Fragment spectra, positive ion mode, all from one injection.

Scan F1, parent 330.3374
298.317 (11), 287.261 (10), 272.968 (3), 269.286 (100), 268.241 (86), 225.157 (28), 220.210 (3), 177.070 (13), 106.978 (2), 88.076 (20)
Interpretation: Ion formula C20H44NO2+; adduct and structure open. Observed at 11.0 min.

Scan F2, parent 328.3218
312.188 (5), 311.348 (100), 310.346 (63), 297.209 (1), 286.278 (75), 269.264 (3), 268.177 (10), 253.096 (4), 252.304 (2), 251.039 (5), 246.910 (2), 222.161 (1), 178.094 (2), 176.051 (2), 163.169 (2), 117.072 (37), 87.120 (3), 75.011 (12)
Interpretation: Ion formula C20H42NO2+; adduct and structure open. Some main peaks are unassigned, so the spectrum may be mixed. Observed at 11.0 min.

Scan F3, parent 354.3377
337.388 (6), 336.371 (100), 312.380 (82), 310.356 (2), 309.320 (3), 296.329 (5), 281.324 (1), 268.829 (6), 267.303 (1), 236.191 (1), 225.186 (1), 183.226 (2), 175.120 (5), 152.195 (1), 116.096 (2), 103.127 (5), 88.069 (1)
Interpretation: Tentative composition C22H44NO2+. This scan alone may not settle the call. Some main peaks are unassigned, so the spectrum may be mixed. Observed at 11.0 min.

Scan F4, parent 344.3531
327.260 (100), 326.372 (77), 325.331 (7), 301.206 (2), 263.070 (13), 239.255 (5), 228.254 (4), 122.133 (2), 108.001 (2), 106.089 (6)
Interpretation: Tentative composition C21H46NO2+. Some main peaks are unassigned, so the spectrum may be mixed. Observed at 11.1 min.

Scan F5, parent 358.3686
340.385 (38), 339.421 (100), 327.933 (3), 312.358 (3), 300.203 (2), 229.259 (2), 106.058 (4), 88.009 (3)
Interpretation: Tentative composition C22H48NO2+. Observed at 10.8 min.

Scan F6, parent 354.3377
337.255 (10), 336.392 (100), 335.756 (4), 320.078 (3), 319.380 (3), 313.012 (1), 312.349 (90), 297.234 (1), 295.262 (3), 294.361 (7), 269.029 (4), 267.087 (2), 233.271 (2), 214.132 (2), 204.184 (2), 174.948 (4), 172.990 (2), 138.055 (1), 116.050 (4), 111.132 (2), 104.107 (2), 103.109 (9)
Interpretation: Tentative composition C22H44NO2+. This scan alone may not settle the call. Some main peaks are unassigned, so the spectrum may be mixed. Observed at 11.1 min.

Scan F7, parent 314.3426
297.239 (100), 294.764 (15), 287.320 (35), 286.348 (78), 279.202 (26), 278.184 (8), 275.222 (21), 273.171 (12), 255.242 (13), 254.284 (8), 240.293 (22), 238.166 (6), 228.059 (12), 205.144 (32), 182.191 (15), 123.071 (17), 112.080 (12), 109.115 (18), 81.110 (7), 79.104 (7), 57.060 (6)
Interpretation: Tentative composition C20H44NO+. This scan alone may not settle the call. Some main peaks are unassigned, so the spectrum may be mixed. Observed at 10.8 min.

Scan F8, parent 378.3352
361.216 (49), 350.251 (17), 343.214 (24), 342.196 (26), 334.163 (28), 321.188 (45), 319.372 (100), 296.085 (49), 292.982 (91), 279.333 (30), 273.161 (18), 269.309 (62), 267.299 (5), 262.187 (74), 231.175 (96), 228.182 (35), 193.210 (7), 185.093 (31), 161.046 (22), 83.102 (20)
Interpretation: Tentative composition C22H45NNaO2+. Another ion of the same compound would help confirm this. Some main peaks are unassigned, so the spectrum may be mixed. Observed at 11.1 min.

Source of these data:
Species: Homo sapiens
Acquired on: LTQ Orbitrap Velos
Preparation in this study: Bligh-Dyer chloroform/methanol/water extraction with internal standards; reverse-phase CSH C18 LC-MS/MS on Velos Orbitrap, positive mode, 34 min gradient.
Strain: HEK293T
Time: 48 h
Treatment: viral protein orf8 plasmid
Material: cells
Study: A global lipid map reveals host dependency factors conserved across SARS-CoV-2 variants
